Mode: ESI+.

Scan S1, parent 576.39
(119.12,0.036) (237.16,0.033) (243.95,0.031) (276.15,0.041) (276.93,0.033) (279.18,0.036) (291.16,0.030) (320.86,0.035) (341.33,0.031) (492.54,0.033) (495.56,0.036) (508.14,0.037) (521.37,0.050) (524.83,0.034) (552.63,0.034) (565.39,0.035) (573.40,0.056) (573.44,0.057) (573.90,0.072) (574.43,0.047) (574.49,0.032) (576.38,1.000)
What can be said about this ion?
Tentative composition C28H59KNO8+. This ion alone may not settle the call. RT = 514 s

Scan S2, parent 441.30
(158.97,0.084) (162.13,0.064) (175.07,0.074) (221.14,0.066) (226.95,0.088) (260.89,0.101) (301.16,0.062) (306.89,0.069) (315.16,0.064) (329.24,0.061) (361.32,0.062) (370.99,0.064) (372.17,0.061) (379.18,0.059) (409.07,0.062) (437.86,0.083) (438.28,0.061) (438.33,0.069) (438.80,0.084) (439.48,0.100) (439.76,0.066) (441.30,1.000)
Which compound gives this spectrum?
Tentative composition C26H42NaO4+. This ion alone may not settle the call. RT = 525 s

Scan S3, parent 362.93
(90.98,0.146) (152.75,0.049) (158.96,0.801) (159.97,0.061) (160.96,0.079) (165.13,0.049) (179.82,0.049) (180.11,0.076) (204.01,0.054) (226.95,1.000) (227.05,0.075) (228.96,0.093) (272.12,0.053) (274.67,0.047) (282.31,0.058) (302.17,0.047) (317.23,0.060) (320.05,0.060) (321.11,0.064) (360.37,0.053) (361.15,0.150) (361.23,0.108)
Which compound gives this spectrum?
Likely inorganic or metal-containing ion. A better scan would help confirm this. RT = 584 s

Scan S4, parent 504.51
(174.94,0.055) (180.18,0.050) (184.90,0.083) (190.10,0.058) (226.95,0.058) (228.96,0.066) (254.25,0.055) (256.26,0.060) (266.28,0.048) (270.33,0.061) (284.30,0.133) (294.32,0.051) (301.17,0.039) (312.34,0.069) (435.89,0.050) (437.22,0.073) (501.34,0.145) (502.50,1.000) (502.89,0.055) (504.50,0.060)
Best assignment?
Ion formula C32H67NNaO+; adduct and structure open. This ion alone may not settle the call. RT = 729 s

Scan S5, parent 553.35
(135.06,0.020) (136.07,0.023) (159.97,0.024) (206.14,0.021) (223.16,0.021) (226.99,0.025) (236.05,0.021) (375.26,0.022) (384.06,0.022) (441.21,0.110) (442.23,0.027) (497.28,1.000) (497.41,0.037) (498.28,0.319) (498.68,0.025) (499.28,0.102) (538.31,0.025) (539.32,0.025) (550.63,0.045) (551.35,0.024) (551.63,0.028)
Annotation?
Tentative composition C32H50NaO6+. This ion alone may not settle the call. RT = 555 s

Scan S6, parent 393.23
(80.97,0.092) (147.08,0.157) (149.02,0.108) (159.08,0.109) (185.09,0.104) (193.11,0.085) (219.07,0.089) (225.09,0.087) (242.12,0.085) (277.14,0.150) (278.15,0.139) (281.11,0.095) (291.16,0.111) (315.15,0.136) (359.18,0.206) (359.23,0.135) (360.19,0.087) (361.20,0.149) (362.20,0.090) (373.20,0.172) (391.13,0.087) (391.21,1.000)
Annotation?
Tentative composition C22H33O6+. This ion alone may not settle the call. RT = 182 s

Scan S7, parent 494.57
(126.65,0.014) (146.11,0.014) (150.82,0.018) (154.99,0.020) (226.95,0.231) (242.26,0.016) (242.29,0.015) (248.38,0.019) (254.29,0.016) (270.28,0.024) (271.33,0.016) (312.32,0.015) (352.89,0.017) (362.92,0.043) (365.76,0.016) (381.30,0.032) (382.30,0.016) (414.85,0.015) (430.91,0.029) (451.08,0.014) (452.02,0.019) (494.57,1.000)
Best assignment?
Tentative composition C34H72N+. A better scan would help confirm this. RT = 650 s

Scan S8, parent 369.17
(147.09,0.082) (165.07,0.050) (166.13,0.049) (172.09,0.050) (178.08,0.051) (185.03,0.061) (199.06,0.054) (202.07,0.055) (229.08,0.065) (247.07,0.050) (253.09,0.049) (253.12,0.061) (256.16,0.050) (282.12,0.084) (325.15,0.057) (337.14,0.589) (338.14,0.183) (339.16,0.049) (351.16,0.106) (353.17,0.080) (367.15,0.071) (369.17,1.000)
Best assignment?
Tentative composition C20H26NaO5+. This ion alone may not settle the call. RT = 211 s

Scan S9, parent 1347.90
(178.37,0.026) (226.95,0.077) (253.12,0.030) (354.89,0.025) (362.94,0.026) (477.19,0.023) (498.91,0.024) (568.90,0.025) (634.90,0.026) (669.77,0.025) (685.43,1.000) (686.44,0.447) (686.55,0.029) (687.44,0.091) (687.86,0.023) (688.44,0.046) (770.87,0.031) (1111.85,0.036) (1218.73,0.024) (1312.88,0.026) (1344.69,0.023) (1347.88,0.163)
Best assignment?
Tentative composition C84H126NaO8P2+. This ion alone may not settle the call. RT = 608 s

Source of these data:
Organism: Cyanobacteria
Acquired on: maXis
Preparation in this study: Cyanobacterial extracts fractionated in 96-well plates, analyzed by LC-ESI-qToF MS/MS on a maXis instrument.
Method: LC-ESI-qToF MS/MS, maXis
Project: Cyanobacteria
